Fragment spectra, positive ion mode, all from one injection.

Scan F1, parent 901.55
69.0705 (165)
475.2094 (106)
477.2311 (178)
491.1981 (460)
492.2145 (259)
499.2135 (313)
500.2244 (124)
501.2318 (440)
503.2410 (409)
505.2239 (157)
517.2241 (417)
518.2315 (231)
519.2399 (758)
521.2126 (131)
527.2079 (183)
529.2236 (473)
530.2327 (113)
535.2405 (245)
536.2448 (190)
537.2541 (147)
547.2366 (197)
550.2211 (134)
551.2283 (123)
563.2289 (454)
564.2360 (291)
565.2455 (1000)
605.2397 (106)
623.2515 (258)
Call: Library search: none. No confident formula. Fragments with one fitting formula: 69.0705 C5H9+. Observed at 564 s.

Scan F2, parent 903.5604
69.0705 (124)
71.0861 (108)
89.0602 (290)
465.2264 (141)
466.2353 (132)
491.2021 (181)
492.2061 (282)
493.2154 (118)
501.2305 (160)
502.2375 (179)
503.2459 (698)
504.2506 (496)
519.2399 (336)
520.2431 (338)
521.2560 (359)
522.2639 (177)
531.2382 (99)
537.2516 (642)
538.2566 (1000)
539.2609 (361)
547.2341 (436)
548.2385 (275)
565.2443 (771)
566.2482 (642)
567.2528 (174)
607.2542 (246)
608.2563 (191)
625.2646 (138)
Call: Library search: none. No confident formula. Fragments with one fitting formula: 89.0602 C4H9O2+, 71.0861 C5H11+, 69.0705 C5H9+. Often a marker: 89.0602 (polyethylene glycol unit); isomers are possible. Observed at 564 s.

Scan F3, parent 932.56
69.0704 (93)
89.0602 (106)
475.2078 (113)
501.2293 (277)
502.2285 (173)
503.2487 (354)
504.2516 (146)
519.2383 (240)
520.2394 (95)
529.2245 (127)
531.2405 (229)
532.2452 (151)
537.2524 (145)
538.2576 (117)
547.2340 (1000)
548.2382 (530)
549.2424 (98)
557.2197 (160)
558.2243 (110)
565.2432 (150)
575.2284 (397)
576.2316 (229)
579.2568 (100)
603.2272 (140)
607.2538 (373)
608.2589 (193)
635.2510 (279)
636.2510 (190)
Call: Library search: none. No confident formula. Fragments with one fitting formula: 89.0602 C4H9O2+, 69.0704 C5H9+. Observed at 565 s.

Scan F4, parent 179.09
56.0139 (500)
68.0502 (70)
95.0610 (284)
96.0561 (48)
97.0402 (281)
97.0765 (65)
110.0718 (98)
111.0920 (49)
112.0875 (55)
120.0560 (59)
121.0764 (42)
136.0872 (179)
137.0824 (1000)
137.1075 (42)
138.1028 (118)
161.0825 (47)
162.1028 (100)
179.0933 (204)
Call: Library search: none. No confident formula. Fragments with one fitting formula: 137.0824 C6H9N4+, 110.0718 C5H8N3+, 97.0765 C5H9N2+, 97.0402 C4H5N2O+, 95.0610 C5H7N2+. Observed at 565 s.

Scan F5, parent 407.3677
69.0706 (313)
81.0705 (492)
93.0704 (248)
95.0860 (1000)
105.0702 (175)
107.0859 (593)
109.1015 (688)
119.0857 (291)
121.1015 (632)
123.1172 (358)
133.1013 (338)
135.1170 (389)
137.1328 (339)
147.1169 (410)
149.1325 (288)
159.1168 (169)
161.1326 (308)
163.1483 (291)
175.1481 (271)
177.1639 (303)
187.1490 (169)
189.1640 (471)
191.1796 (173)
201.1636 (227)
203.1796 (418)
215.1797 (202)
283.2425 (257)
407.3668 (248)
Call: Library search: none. No confident formula. Fragments with one fitting formula: 121.1015 C9H13+, 109.1015 C8H13+, 107.0859 C8H11+, 95.0860 C7H11+, 81.0705 C6H9+. Observed at 566 s.

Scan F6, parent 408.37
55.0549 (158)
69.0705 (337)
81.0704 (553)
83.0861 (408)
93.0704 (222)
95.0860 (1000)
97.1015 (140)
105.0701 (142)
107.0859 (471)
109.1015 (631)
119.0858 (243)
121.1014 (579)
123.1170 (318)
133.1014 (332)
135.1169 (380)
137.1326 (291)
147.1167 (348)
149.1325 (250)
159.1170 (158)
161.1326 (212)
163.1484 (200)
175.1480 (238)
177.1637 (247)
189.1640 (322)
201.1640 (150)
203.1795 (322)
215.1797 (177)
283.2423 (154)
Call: Tentative composition C30H47+. The selected precursor is its M+1 isotope peak. (p = 0.72). Observed at 567 s.

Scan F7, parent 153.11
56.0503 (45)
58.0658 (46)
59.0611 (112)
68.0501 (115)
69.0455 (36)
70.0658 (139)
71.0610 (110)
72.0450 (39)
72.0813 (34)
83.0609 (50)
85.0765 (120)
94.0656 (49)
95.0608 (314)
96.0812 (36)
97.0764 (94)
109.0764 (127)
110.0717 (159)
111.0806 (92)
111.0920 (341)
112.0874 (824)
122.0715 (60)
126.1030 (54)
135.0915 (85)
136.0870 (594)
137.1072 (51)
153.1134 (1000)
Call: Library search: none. No confident formula. Fragments with one fitting formula: 85.0765 C4H9N2+, 71.0610 C3H7N2+, 70.0658 C4H8N+, 58.0658 C3H8N+. Often a marker: 70.0658 (proline immonium); isomers are possible. Observed at 567 s.

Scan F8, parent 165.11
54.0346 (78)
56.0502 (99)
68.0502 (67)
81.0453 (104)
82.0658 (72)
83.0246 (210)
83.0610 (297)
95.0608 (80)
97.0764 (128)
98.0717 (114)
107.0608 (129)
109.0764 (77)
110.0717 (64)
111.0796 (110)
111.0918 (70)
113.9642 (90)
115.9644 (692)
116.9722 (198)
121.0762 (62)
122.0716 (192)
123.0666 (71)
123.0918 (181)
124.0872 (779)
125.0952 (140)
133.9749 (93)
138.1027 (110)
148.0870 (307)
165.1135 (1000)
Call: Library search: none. No confident formula. Fragments with one fitting formula: 111.0918 C6H11N2+, 98.0717 C4H8N3+, 97.0764 C5H9N2+, 83.0610 C4H7N2+, 82.0658 C5H8N+. Observed at 568 s.

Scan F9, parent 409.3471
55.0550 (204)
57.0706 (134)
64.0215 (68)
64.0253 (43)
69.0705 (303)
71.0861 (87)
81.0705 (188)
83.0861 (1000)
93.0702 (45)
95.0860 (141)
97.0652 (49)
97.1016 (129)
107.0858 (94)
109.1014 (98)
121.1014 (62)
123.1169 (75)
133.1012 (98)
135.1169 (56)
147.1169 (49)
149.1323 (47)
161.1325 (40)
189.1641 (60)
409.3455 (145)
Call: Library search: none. No confident formula. Fragments with one fitting formula: 97.1016 C7H13+, 95.0860 C7H11+, 83.0861 C6H11+, 81.0705 C6H9+, 69.0705 C5H9+. Observed at 568 s.

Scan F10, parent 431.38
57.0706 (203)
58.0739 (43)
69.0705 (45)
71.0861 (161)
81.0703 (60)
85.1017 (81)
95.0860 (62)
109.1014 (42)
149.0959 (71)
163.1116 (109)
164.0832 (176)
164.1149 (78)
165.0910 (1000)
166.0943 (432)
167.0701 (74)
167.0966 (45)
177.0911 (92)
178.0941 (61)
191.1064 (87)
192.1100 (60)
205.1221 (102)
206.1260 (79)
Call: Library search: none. No confident formula. Fragments with one fitting formula: 163.1116 C11H15O+, 149.0959 C10H13O+, 95.0860 C7H11+, 85.1017 C6H13+, 71.0861 C5H11+. Observed at 571 s.

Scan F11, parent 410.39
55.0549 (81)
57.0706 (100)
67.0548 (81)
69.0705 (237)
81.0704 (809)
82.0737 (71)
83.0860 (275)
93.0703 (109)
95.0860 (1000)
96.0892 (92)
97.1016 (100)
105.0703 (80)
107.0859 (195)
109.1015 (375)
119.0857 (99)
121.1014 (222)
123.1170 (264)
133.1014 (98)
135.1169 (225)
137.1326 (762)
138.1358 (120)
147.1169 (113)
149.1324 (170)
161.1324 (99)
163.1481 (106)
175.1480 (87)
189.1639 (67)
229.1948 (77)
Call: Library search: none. No confident formula. Fragments with one fitting formula: 137.1326 C10H17+, 109.1015 C8H13+, 95.0860 C7H11+, 83.0860 C6H11+, 81.0704 C6H9+. Observed at 572 s.

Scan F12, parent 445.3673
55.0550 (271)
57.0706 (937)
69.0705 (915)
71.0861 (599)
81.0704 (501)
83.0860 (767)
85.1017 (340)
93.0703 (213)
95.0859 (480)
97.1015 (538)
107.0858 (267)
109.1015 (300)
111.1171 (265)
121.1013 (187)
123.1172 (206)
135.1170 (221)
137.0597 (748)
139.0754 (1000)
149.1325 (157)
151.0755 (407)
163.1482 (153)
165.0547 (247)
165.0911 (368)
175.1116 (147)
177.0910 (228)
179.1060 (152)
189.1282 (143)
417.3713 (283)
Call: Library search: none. No confident formula. Fragments with one fitting formula: 97.1015 C7H13+, 83.0860 C6H11+, 81.0704 C6H9+, 71.0861 C5H11+, 69.0705 C5H9+. Observed at 573 s.

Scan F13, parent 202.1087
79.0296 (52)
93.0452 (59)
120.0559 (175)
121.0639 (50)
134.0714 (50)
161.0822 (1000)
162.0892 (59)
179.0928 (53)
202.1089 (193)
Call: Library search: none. No confident formula. Fragments with one fitting formula: 161.0822 C8H9N4+, 134.0714 C7H8N3+, 120.0559 C6H6N3+, 93.0452 C5H5N2+, 79.0296 C4H3N2+. Observed at 573 s.

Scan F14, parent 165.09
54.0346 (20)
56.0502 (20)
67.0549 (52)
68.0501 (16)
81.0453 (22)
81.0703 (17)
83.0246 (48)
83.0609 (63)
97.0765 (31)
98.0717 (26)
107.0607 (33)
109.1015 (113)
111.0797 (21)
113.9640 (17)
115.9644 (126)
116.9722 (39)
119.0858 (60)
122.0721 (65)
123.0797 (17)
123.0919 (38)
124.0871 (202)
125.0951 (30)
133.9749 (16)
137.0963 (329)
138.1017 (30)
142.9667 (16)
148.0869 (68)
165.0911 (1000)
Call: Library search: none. No confident formula. Fragments with one fitting formula: 148.0869 C8H10N3+, 137.0963 C9H13O+, 124.0871 C6H10N3+, 119.0858 C9H11+, 109.1015 C8H13+. Observed at 573 s.

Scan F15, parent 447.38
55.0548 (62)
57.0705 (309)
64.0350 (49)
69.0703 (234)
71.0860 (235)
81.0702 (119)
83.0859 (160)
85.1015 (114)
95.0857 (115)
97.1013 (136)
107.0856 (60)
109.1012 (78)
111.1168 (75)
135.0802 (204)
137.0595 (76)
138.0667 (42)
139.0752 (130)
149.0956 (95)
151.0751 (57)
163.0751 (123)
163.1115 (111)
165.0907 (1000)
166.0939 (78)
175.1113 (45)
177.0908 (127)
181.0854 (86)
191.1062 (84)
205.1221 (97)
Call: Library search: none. No confident formula. Fragments with one fitting formula: 135.0802 C9H11O+, 83.0859 C6H11+, 71.0860 C5H11+, 69.0703 C5H9+, 57.0705 C4H9+. Observed at 574 s.

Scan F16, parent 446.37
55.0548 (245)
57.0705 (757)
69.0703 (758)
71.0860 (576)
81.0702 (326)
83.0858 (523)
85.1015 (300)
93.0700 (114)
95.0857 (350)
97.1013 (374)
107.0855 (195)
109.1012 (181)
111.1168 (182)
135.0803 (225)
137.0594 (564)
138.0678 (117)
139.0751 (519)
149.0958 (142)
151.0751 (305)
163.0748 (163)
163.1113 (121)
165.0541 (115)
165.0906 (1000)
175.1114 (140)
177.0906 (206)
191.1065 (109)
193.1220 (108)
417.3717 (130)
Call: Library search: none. No confident formula. Fragments with one fitting formula: 97.1013 C7H13+, 83.0858 C6H11+, 71.0860 C5H11+, 69.0703 C5H9+, 57.0705 C4H9+. Observed at 574 s.

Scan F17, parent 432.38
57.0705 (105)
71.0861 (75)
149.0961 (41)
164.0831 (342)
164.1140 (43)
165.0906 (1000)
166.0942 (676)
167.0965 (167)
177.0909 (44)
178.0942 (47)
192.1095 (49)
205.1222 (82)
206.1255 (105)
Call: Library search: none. No confident formula. Fragments with one fitting formula: 71.0861 C5H11+, 57.0705 C4H9+. Observed at 574 s.

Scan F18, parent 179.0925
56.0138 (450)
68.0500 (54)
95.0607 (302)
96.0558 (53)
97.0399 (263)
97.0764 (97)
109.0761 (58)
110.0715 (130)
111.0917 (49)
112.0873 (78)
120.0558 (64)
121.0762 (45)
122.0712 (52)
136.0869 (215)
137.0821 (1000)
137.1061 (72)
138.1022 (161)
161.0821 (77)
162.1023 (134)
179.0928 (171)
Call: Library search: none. No confident formula. Fragments with one fitting formula: 137.0821 C6H9N4+, 136.0869 C7H10N3+, 110.0715 C5H8N3+, 97.0399 C4H5N2O+, 95.0607 C5H7N2+. Observed at 574 s.

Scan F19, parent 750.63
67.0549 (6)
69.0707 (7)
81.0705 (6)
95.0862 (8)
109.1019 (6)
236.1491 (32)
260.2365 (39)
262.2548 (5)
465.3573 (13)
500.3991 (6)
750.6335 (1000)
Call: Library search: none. No confident formula. Fragments with one fitting formula: 109.1019 C8H13+, 95.0862 C7H11+, 81.0705 C6H9+, 67.0549 C5H7+. Observed at 575 s.

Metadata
Species: Euphorbiaceae
Instrument: Q-Exactive Plus
Study design: Crude ethyl acetate extracts of many endemic New Caledonian Euphorbiaceae plant specimens were profiled by untargeted LC-MS/MS for biodiversity and natural product discovery. Each run is a different specimen extract.
Preparation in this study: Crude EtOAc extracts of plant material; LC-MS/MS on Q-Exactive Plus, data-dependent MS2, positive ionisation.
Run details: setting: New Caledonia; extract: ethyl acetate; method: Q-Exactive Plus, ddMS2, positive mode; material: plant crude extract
Study: New Caledonian Euphorbiaceae part2
